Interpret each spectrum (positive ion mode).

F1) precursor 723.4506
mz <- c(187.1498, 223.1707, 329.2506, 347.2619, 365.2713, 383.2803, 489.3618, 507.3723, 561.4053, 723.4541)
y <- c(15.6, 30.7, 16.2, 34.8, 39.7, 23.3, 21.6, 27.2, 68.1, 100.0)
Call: No formula scored well. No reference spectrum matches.

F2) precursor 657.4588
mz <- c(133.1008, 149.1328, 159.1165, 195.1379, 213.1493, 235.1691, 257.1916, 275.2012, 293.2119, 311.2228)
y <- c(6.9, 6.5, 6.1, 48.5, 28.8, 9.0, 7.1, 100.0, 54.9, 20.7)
ann <- c("C10H13+", "C11H17+", "C12H15+", "C12H19O2+", "C12H21O3+", "C15H23O2+", "C18H25O+", "C18H27O2+", "C18H29O3+", "C18H31O4+")
Call: The ion is C36H65O10+. A better scan would help confirm this. Confidence 0.94.

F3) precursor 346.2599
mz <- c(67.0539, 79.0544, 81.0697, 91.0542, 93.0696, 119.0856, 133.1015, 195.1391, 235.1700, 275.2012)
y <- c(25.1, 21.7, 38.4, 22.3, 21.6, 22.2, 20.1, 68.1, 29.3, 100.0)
ann <- c("C5H7+", "C6H7+", "C6H9+", "C7H7+", "C7H9+", "C9H11+", "C10H13+", NA, "C15H23O2+", "C18H27O2+ (loss of H9NO3)")
Call: Tentatively the lipid FA 18:2;O3 (C18H32O5, [M+NH4]+). Confidence 0.52.

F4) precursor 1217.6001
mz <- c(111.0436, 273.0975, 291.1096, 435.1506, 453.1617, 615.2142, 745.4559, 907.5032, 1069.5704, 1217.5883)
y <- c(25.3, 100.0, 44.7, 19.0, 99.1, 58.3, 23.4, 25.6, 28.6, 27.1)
ann <- c("C6H7O2+", "C12H17O7+", NA, "C18H27O12+", "C18H29O13+", NA, NA, "C48H75O16+", NA, "C59H93O26+ (precursor)")
Call: Tentatively CC1OC2OC3C(OCC(O)C3O)OC(=O)C34CCC(C)(C)CC3C3=CCC5C6(C)CC(O)C(OC7OC(CO)C(O)C(O)C7OC7OC(COC(=O)CC(C)(O)CC(=O)OC1C(O)C2O)C(O)C(O)C7O)C(C)(CO)C6CCC5(C)C3(C)CC4 or a related isomer (C59H92O26, [M+H]+). Confidence 0.67.
Possible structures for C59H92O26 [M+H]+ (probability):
  0.67 CC1OC2OC3C(OCC(O)C3O)OC(=O)C34CCC(C)(C)CC3C3=CCC5C6(C)CC(O)C(OC7OC(CO)C(O)C(O)C7OC7OC(COC(=O)CC(C)(O)CC(=O)OC1C(O)C2O)C(O)C(O)C7O)C(C)(CO)C6CCC5(C)C3(C)CC4
  0.10 CC1OC2OC3C(OCC(O)C3O)OC(=O)C34CCC(C)(C)CC3C3=CCC5C6(C)CC(O)C(OC7OC(CO)C(O)C(O)C7OC7OC(CO)C(OC(=O)CC(C)(O)CC(=O)OC1C(O)C2O)C(O)C7O)C(C)(CO)C6CCC5(C)C3(C)CC4
  0.23 something else

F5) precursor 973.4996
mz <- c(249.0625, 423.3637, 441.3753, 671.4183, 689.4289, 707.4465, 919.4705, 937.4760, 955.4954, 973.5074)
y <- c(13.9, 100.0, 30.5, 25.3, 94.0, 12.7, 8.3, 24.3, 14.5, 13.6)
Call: Tentative composition C48H75O20+. What was isolated is the M+2 isotope of that ion. Confidence 0.55.

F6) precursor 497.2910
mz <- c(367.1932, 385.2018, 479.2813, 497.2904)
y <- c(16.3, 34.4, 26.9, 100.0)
ann <- c(NA, "C23H29O5+", "C30H39O5+ (loss of H2O)", "C30H41O6+ (precursor)")
Call: Ion C30H41O6+, likely [M+H]+ of C30H40O6; structure open. Confidence 0.71.
Possible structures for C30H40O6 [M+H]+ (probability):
  0.37 Absinthin, CC1=CC2C3C4C(=C(C)C3C13C1OC(=O)C(C)C1CCC(C)(O)C23)C1OC(=O)C(C)C1CCC4(C)O
  0.05 CCCCC(C)C(=O)OCC(=O)C1CCC2C3CC=C4C=C(OC(C)=O)C=CC4(C)C34OC4CC12C
  0.03 Anabsinthin, CC1=C2C3OC(=O)C(C)C3CCC(C)(O)C2C2C3CC4(C)OC5(C)CCC6C(C)C(=O)OC6C4(C12)C35
  0.55 something else

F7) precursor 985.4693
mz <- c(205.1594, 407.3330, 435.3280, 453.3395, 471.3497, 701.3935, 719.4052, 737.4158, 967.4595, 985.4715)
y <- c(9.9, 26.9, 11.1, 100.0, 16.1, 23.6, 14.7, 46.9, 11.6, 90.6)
ann <- c("C14H21O+", "C29H43O+", "C30H43O2+", "C30H45O3+", "C30H47O4+", NA, NA, NA, "C48H71O20+ (loss of H2O)", "C48H73O21+ (precursor)")
Call: Tentative composition C48H73O21+. Confidence 0.74.

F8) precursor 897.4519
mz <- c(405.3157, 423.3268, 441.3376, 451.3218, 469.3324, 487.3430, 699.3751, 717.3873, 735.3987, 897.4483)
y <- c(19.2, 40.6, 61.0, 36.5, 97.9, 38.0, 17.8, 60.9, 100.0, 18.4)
ann <- c("C29H41O+", "C29H43O2+", "C29H45O3+", "C30H43O3+", "C30H45O4+", "C30H47O5+", "C39H55O11+", "C39H57O12+", "C39H59O13+", "C45H69O18+ (precursor)")
Call: Ion C45H69O18+, likely [M+H]+ of C45H68O18; structure open. Confidence 0.70.

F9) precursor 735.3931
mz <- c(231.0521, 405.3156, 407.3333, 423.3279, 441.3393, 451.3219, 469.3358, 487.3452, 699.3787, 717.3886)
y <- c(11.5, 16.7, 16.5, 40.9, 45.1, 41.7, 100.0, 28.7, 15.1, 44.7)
ann <- c(NA, "C29H41O+", "C29H43O+", "C29H43O2+", "C29H45O3+", "C30H43O3+", "C23H49O9+", "C30H47O5+", "C39H55O11+ (loss of 2 H2O)", "C39H57O12+ (loss of H2O)")
Call: Tentative composition C39H59O13+. Confidence 0.74.

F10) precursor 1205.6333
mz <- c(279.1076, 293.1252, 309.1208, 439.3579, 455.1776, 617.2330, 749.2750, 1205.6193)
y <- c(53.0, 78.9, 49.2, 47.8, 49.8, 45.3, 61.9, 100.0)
ann <- c("C11H19O8+", "C12H21O8+", NA, "C30H47O2+", "C18H31O13+", NA, "C29H49O22+", NA)
Call: Ion C59H97O25+, likely [M+H]+ of C59H96O25; structure open. Confidence 0.94.
Possible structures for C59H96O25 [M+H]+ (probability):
  0.30 Hederasaponin B, CC1OC(OC2C(CO)OC(OCC3OC(OC(=O)C45CCC(C)(C)CC4C4=CCC6C7(C)CCC(OC8OCC(O)C(O)C8OC8OC(C)C(O)C(O)C8O)C(C)(C)C7CCC6(C)C4(C)CC5)C(O)C(O)C3O)C(O)C2O)C(O)C(O)C1O
  0.11 CC1OC(OC2C(O)C(C)OC(OC3C(OC4CCC5(C)C(CCC6(C)C5CC=C5C7CC(C)(C)CCC7(C(=O)OC7OC(CO)C(OC8OC(CO)C(O)C(O)C8O)C(O)C7O)CCC56C)C4(C)C)OCC(O)C3O)C2O)C(O)C(O)C1O
  0.11 CC1OC(OC2C(OC(=O)C34CCC(C)(C)CC3C3=CCC5C6(C)CCC(OC7OCC(O)C(OC8OC(CO)C(O)C(O)C8O)C7OC7OC(C)C(O)C(O)C7O)C(C)(C)C6CCC5(C)C3(C)CC4)OC(CO)C(O)C2O)C(O)C(O)C1O
  0.09 CC1OC(OC2C(CO)OC(OC(=O)C34CCC(C)(C)CC3C3=CCC5C6(C)CCC(OC7OCC(OC8OC(CO)C(O)C(O)C8O)C(O)C7OC7OC(C)C(O)C(O)C7O)C(C)(C)C6CCC5(C)C3(C)CC4)C(O)C2O)C(O)C(O)C1O
  0.06 Cussosaponin C, C=C(C)C1CCC2(C(=O)OC3OC(COC4OC(CO)C(OC5OC(C)C(O)C(O)C5O)C(O)C4O)C(O)C(O)C3O)CCC3(C)C(CCC4C5(C)CCC(OC6OCC(O)C(O)C6OC6OC(C)C(O)C(O)C6O)C(C)(C)C5CCC43C)C12
  0.33 something else

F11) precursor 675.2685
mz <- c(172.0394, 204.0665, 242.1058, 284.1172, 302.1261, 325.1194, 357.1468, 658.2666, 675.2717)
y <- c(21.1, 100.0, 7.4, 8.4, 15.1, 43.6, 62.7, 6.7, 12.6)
ann <- c("C10H6NO2+", "C11H10NO3+", NA, NA, "C16H18N2O4+•", "C18H17N2O4+", "C19H21N2O5+", NA, "C35H39N4O10+ (precursor)")
Call: Ion C35H39N4O10+, likely [M+H]+ of C35H38N4O10; structure open. Likely class: Tetrapyrroles and derivatives. Confidence 0.72.

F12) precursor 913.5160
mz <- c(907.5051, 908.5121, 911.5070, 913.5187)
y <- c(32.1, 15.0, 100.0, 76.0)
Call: Tentative composition C47H77O17+. A better scan would help confirm this.

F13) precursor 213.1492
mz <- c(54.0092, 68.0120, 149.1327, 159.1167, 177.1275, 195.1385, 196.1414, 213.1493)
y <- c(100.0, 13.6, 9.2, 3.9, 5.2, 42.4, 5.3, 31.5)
ann <- c(NA, NA, "C11H17+ (loss of CH2O2 + H2O)", NA, "C12H17O+ (loss of 2 H2O)", "C12H19O2+ (loss of H2O)", NA, "C12H21O3+ (precursor)")
Call: The ion is C12H21O3+. A better scan would help confirm this. Confidence 0.98.

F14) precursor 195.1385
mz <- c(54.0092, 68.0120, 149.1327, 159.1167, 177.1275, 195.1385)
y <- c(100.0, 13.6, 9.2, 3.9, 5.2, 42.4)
ann <- c(NA, NA, "C11H17+ (loss of CH2O2)", NA, "C12H17O+ (loss of H2O)", "C12H19O2+ (precursor)")
Call: The ion is C12H19O2+. A better scan would help confirm this. Confidence 0.98.

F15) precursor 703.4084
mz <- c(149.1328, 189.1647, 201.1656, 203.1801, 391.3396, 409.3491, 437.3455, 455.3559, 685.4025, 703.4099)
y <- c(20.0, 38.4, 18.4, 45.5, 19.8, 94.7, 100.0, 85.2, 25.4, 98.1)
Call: Fragments with one fitting formula: 149.1328 C11H17+. Formula candidates: C36H63O11S+ (score 0.08, explains 90%). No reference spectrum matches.

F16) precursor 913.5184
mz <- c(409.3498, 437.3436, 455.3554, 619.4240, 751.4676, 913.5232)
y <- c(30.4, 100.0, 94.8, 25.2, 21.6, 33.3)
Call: Tentatively CC1OC(OC(=O)C23CCC(C)(C)CC2C2=CCC4C5(C)CCC(OC6OC(CO)C(O)C(O)C6OC6OC(CO)C(O)C6O)C(C)(CO)C5CCC4(C)C2(C)CC3)C(O)C(O)C1O or a related isomer (C47H76O17, [M+H]+).

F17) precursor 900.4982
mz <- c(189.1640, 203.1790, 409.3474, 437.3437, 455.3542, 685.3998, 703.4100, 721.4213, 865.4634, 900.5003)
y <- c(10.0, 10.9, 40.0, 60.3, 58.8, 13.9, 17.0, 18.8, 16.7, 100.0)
ann <- c("C14H21+", "C15H23+", "C29H45O+", "C30H45O2+", "C30H47O3+", "C32H61O15+", NA, "C32H65O17+", "C45H69O16+ (loss of H2O + NH3)", "C45H74NO17+ (precursor)")
Call: Ion C45H74NO17+, likely [M+NH4]+ of C45H70O17; structure open. Likely class: Prenol lipids. Confidence 0.75.

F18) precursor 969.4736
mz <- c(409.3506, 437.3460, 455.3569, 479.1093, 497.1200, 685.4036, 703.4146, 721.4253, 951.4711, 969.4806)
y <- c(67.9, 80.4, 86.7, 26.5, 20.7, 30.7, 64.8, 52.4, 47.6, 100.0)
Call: No formula scored well. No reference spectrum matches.

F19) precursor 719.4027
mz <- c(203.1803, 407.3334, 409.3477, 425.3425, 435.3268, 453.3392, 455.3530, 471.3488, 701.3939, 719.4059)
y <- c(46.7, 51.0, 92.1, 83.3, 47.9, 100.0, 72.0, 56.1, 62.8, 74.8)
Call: Precursor loses H2O to 701.3939. Formula candidates: C40H55N4O8+ (score 0.14, explains 93%). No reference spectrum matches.

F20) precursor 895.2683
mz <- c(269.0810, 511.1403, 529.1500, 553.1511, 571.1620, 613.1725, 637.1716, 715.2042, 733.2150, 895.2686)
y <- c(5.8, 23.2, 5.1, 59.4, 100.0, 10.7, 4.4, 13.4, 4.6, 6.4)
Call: Precursor loses C6H12O6 to 715.2042, C12H20O10 to 571.1620. No formula scored well. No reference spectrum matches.

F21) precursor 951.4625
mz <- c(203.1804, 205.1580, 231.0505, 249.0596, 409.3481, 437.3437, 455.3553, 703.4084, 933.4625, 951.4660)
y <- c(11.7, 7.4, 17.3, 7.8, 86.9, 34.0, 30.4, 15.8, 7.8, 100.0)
ann <- c("C15H23+", NA, "C9H11O7+", NA, "C29H45O+", "C30H45O2+", NA, "C39H59O11+", NA, "C48H71O19+ (precursor)")
Call: Tentative composition C48H71O19+. This ion alone may not settle the call. Confidence 0.59.

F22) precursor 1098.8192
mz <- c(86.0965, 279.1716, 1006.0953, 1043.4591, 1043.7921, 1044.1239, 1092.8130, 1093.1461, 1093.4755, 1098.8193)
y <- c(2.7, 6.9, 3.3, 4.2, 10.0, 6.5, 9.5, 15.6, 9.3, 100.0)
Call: Fragments with one fitting formula: 86.0965 C5H12N+. Commonly read as 86.0965 (leucine or isoleucine immonium), though other structures fit. No formula scored well. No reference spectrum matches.

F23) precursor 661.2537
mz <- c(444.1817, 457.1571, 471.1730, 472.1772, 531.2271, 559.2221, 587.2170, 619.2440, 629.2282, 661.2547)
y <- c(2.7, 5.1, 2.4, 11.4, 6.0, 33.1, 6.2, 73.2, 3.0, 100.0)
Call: Precursor loses C2H2O to 619.2440. Formula candidates: C30H45O14S+ (score 0.09, explains 100%). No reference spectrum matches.

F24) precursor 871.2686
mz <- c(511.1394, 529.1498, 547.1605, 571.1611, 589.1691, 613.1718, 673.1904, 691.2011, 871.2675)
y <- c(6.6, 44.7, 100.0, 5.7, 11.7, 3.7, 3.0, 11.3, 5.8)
ann <- c("C30H23O8+", "C30H25O9+", "C30H27O10+", "C32H27O10+", "C32H29O11+", NA, NA, "C36H35O14+", "C42H47O20+ (precursor)")
Call: Tentative composition C42H47O20+. Confidence 0.65.

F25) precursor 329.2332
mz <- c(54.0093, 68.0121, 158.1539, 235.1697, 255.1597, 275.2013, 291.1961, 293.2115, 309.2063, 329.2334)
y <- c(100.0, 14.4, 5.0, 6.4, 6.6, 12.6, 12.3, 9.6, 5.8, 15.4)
ann <- c(NA, NA, NA, "C15H23O2+ (loss of C3H10O3)", "C14H23O4+ (loss of C4H10O)", "C18H27O2+ (loss of 3 H2O)", NA, "C18H29O3+ (loss of 2 H2O)", NA, "C18H33O5+ (precursor)")
Call: Tentative composition C18H33O5+. This spectrum alone may not be enough to confirm it. Confidence 0.71.

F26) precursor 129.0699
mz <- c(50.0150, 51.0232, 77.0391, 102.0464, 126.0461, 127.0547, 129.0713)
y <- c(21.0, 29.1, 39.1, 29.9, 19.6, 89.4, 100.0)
ann <- c("C4H2+•", "C4H3+ (loss of C6H6)", "C6H5+ (loss of C4H4)", "C8H6+•", NA, NA, "C10H9+ (precursor)")
Call: The ion is C10H9+. Likely class: Naphthalenes. Confidence 1.00.

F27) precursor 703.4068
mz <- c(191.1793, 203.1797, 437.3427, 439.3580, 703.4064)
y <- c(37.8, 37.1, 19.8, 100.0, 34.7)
ann <- c("C14H23+", "C15H23+", "C30H45O2+", "C30H47O2+", "C39H59O11+ (precursor)")
Call: Tentative composition C39H59O11+. Confidence 0.81.

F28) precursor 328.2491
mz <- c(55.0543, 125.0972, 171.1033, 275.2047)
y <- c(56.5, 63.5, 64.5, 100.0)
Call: Ion C18H34NO4+, likely [M+NH4]+ of C18H30O4; structure open.

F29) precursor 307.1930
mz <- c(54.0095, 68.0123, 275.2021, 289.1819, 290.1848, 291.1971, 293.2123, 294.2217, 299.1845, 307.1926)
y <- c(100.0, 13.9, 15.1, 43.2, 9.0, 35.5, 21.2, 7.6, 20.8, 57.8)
ann <- c(NA, NA, NA, "C18H25O3+ (loss of H2O)", NA, NA, NA, NA, NA, "C18H27O4+ (precursor)")
Call: Tentatively the lipid FA 18:5;O2 (C18H26O4, [M+H]+). A better scan would help confirm this. Confidence 0.52.

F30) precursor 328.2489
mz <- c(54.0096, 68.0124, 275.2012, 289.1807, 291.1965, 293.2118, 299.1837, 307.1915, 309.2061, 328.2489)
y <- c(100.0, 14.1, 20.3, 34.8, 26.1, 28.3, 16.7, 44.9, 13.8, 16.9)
ann <- c(NA, "C3H2NO+", "C18H27O2+ (loss of 2 H2O + NH3)", NA, NA, "C18H29O3+ (loss of H2O + NH3)", NA, NA, NA, "C18H34NO4+ (precursor)")
Call: Tentative composition C18H34NO4+. Confidence 0.74.

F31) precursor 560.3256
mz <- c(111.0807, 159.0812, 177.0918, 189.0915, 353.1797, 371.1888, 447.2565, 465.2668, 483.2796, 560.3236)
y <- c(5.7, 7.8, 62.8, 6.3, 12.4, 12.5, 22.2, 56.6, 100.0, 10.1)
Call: Fragments with one fitting formula: 111.0807 C7H11O+. Formula candidates: C28H50NO8S+ (score 0.28, explains 93%). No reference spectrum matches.

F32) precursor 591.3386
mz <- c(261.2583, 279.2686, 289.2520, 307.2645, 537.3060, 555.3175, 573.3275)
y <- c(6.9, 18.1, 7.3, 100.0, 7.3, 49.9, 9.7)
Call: Precursor loses 2 H2O to 555.3175. Formula candidates: C29H51O12+ (score 0.89, explains 100%). Top candidate: [M+H]+ of C29H50O12. If C29H51O12+: main product ions: 573.3275 C29H49O11+, 555.3175 C29H47O10+, 537.3060 C29H45O9+, 307.2645 C20H35O2+, 289.2520 C20H33O+, 279.2686 C19H35O+, 261.2583 C19H33+. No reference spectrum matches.

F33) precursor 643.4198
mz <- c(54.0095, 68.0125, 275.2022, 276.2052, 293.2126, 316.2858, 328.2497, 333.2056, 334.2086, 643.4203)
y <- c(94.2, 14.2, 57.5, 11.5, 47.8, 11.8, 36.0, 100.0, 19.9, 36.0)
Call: Fragments with one fitting formula: 68.0125 C3H2NO+. No formula scored well. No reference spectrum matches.

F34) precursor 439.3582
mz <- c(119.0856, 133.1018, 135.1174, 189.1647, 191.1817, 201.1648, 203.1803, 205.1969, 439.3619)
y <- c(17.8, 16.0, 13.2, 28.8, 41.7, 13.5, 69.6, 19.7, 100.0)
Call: Fragments with one fitting formula: 135.1174 C10H15+, 133.1018 C10H13+, 119.0856 C9H11+. No formula scored well. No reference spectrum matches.
